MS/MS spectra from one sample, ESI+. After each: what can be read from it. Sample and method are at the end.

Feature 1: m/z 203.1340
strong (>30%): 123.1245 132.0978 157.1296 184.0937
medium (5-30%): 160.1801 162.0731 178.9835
Neutral losses: CH2O2 to 157.1296. RT 0.9 min.

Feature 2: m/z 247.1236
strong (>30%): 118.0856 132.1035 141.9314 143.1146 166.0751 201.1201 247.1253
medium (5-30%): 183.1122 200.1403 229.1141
Neutral losses: H2O to 229.1141, CH2O2 to 201.1201. Small ions: 132.1035 C6H14NO2+, 118.0856 C5H12NO2+. RT 0.9 min.

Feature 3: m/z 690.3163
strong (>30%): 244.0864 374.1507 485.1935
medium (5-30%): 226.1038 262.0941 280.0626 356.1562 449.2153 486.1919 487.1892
Formula candidates: C32H52NO13S+ (97% of fragment height). RT 1.0 min.

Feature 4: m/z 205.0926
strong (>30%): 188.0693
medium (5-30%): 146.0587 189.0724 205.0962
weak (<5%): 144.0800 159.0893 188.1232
Formula candidates: C9H12F3N2+ (38% of fragment height); C9H14N2NaO2+ (74% of fragment height). RT 1.1 min.

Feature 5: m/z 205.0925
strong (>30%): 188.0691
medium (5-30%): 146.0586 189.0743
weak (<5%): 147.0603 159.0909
Formula candidates: C9H12F3N2+ (54% of fragment height). The first would be C9H11F3N2 as [M+H]+. RT 1.1 min.

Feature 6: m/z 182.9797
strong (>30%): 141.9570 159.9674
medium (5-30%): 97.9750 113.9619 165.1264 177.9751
Reads as inorganic or metal-containing ion. Confidence 0.80. RT 1.2 min.

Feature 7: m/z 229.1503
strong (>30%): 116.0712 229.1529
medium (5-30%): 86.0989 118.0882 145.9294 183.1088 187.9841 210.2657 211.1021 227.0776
Neutral losses: C2H6O to 183.1088. RT 1.3 min.

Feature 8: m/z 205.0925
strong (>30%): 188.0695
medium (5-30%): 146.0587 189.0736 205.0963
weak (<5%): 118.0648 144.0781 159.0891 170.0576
Formula candidates: C9H12F3N2+ (53% of fragment height); C9H14N2NaO2+ (96% of fragment height). The first would be C9H11F3N2 as [M+H]+. RT 1.3 min.

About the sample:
Source: Homo sapiens
Instrument: maXis
Study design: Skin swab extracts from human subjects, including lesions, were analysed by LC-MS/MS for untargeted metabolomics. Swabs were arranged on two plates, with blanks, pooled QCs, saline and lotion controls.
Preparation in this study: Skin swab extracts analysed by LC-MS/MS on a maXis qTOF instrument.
Sample: material: skin swab extract
Study: skin swabs
